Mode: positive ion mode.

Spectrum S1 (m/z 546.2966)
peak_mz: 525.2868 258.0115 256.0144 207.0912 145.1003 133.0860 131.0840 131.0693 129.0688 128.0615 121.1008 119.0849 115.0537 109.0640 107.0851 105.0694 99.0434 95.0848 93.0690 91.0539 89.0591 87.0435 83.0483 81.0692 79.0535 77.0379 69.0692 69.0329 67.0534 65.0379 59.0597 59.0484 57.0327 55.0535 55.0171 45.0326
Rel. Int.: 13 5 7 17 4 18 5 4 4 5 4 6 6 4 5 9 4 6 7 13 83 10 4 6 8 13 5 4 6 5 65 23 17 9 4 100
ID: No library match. No formula scored well. Fragments with one fitting formula: 91.0539 C7H7+. Observed at 554 s.

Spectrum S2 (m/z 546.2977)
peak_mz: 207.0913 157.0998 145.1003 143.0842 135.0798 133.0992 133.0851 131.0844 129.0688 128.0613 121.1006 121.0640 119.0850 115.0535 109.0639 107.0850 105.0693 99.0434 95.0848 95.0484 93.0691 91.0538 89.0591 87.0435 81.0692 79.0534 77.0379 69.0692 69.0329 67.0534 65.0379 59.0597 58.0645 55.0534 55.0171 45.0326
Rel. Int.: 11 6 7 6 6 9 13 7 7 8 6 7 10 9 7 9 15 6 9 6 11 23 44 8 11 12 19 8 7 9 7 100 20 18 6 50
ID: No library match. No formula scored well. Fragments with one fitting formula: 91.0538 C7H7+. Observed at 567 s.

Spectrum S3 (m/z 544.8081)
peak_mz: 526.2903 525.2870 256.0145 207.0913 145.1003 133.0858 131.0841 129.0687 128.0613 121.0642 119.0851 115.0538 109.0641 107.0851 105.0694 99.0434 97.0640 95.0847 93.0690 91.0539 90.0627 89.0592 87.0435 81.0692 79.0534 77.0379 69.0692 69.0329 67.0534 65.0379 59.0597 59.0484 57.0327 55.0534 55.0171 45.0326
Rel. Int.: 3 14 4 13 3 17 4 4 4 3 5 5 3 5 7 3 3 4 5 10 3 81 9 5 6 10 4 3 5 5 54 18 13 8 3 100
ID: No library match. No formula scored well. Fragments with one fitting formula: 91.0539 C7H7+. Observed at 553 s.

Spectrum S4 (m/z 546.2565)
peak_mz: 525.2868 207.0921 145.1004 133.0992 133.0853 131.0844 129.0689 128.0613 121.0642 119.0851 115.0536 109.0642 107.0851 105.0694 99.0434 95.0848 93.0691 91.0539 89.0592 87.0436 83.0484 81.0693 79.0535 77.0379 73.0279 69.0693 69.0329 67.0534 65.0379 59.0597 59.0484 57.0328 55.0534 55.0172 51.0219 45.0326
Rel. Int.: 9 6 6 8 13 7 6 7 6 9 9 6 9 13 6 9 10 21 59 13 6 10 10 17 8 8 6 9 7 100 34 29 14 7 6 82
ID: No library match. No formula scored well. Fragments with one fitting formula: 91.0539 C7H7+. Observed at 551 s.

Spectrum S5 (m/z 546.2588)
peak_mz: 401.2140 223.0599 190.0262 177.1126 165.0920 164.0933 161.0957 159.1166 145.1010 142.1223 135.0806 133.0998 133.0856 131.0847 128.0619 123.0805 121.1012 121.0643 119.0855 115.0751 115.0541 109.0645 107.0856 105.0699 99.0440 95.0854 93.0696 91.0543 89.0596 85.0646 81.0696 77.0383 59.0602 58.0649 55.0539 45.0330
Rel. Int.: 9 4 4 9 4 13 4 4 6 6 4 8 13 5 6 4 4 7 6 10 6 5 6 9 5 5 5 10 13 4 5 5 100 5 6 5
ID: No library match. No formula scored well. Fragments with one fitting formula: 164.0933 C7H10N5+, 145.1010 C11H13+, 142.1223 C8H16NO+, 119.0855 C9H11+, 115.0751 C6H11O2+, 115.0541 C9H7+, 107.0856 C8H11+, 105.0699 C8H9+, 99.0440 C5H7O2+, 95.0854 C7H11+, 93.0696 C7H9+, 91.0543 C7H7+, 89.0596 C4H9O2+, 59.0602 C2H7N2+, 58.0649 C3H8N+, 55.0539 C4H7+. Observed at 587 s.

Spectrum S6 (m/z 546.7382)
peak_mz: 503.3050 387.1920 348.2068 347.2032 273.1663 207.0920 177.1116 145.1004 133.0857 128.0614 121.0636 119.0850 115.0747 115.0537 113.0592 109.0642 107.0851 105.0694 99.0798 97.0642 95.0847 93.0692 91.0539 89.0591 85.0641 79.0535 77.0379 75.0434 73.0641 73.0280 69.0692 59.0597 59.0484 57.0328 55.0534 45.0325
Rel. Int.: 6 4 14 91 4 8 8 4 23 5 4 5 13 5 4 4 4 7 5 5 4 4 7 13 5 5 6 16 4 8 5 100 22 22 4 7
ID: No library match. No formula scored well. Fragments with one fitting formula: 91.0539 C7H7+, 73.0280 C3H5O2+. Observed at 550 s.

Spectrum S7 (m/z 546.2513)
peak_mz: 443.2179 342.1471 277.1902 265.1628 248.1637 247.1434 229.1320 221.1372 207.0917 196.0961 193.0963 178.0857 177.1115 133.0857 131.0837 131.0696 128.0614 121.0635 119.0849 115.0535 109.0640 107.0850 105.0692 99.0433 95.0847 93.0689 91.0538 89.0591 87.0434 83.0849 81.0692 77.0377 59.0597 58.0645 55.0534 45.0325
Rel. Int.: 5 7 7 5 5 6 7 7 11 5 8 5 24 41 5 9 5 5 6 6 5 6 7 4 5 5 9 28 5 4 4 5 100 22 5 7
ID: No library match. No formula scored well. Fragments with one fitting formula: 91.0538 C7H7+. Observed at 567 s.

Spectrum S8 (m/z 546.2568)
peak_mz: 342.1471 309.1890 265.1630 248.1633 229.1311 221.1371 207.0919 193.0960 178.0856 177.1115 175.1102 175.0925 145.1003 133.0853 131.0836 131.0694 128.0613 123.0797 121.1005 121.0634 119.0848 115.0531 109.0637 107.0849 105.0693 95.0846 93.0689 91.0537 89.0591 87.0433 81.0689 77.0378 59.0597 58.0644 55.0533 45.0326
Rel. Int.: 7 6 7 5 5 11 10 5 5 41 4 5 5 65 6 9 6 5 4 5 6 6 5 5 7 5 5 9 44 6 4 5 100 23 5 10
ann: - - - - - - [C14H11N2+] - [C10H12NO2+] [C8H17O4+] - - [C11H13+] - - - - [C8H11O+] [C9H13+] - [C9H11+] - - [C8H11+] [C8H9+] [C7H11+] - [C7H7+] [C4H9O2+] [C4H7O2+] - [C6H5+] [C2H7N2+] [C3H8N+] [C4H7+] -
ID: Best ion formula, uncertain: C26H36N5O8+. The call may need more than this one scan. Observed at 568 s.

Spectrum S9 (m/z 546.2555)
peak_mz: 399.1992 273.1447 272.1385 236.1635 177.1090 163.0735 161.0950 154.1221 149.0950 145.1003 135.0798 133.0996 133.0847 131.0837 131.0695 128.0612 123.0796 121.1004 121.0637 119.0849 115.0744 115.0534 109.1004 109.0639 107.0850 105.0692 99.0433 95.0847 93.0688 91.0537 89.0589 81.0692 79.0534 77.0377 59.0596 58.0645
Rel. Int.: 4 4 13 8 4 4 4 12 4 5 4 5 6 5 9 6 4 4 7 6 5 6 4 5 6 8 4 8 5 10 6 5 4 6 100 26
ann: - - - - - - - [C9H16NO+] - [C11H13+] - - - - [C6H11O3+] - [C8H11O+] [C9H13+] - [C9H11+] - [C9H7+] [C8H13+] - [C8H11+] [C8H9+] [C5H7O2+] [C7H11+] - [C7H7+] - [C6H9+] - [C6H5+] [C2H7N2+] [C3H8N+]
ID: Best ion formula, uncertain: C26H36N5O8+. The call may need more than this one scan. Observed at 577 s.

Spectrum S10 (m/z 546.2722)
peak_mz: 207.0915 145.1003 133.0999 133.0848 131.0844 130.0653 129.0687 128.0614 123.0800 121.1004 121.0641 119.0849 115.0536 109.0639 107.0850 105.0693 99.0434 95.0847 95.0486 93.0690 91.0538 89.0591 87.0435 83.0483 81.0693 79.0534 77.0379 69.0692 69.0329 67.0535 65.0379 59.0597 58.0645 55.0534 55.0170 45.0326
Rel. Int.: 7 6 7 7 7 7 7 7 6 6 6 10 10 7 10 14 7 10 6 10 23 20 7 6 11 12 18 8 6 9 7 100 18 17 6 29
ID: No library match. No formula scored well. Fragments with one fitting formula: 130.0653 C9H8N+. Observed at 566 s.

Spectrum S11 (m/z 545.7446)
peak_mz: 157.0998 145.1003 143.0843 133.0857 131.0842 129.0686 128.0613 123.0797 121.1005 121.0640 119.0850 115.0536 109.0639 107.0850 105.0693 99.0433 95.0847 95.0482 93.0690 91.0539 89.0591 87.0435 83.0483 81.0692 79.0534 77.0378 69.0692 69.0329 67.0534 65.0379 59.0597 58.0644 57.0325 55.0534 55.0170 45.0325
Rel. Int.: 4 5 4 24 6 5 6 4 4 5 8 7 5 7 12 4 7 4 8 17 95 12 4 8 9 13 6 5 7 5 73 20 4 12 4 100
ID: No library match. No formula scored well. Fragments with one fitting formula: 91.0539 C7H7+. Observed at 569 s.

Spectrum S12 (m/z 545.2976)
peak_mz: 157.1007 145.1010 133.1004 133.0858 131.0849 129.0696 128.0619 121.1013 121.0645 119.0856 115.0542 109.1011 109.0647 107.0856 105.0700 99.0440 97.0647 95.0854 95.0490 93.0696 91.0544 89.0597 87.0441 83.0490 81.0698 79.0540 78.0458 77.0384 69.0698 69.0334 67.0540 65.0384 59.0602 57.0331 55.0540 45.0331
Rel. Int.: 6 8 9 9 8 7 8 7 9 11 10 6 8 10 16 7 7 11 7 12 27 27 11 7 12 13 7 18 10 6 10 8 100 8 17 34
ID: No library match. No formula scored well. Fragments with one fitting formula: 145.1010 C11H13+, 129.0696 C10H9+, 121.1013 C9H13+, 121.0645 C8H9O+, 119.0856 C9H11+, 115.0542 C9H7+, 109.1011 C8H13+, 109.0647 C7H9O+, 107.0856 C8H11+, 105.0700 C8H9+, 99.0440 C5H7O2+, 97.0647 C6H9O+, 95.0854 C7H11+, 95.0490 C6H7O+, 93.0696 C7H9+, 91.0544 C7H7+, 89.0597 C4H9O2+, 87.0441 C4H7O2+, 83.0490 C5H7O+, 81.0698 C6H9+, 79.0540 C6H7+, 77.0384 C6H5+, 69.0698 C5H9+, 69.0334 C4H5O+, 67.0540 C5H7+, 65.0384 C5H5+, 59.0602 C2H7N2+, 57.0331 C3H5O+, 55.0540 C4H7+, 45.0331 C2H5O+. Observed at 587 s.

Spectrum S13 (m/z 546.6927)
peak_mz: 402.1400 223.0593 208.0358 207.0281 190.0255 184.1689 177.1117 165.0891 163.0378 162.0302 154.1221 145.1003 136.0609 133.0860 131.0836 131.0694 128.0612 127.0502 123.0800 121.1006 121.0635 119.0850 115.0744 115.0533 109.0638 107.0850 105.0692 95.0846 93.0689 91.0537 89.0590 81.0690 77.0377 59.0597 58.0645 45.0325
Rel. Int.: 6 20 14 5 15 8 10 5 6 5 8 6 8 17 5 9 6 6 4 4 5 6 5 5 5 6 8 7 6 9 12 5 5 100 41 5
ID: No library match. No formula scored well. Fragments with one fitting formula: 127.0502 C5H7N2O2+. Observed at 572 s.

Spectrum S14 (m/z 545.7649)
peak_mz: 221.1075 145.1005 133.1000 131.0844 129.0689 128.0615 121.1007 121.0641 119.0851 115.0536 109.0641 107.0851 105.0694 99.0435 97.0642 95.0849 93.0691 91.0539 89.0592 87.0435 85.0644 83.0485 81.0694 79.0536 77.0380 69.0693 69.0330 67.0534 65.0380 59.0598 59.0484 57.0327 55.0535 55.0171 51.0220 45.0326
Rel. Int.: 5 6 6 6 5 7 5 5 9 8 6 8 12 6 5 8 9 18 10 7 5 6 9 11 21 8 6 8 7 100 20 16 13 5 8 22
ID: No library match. No formula scored well. Fragments with one fitting formula: 107.0851 C8H11+, 91.0539 C7H7+. Observed at 548 s.

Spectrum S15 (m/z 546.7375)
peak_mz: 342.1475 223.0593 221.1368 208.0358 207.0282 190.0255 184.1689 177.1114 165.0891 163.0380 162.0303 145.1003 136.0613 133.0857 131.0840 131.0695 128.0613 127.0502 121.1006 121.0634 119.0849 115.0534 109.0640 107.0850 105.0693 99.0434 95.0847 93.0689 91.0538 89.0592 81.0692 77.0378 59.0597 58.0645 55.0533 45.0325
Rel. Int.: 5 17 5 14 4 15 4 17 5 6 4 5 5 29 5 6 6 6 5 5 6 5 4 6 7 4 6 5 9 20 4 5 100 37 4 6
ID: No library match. No formula scored well. Fragments with one fitting formula: 127.0502 C5H7N2O2+. Observed at 571 s.

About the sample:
Source given for the study: Water
Preparation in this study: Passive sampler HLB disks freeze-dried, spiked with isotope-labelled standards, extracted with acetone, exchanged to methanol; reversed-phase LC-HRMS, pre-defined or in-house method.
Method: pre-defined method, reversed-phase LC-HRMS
Material: river water passive sampler extract
Keywords: Network
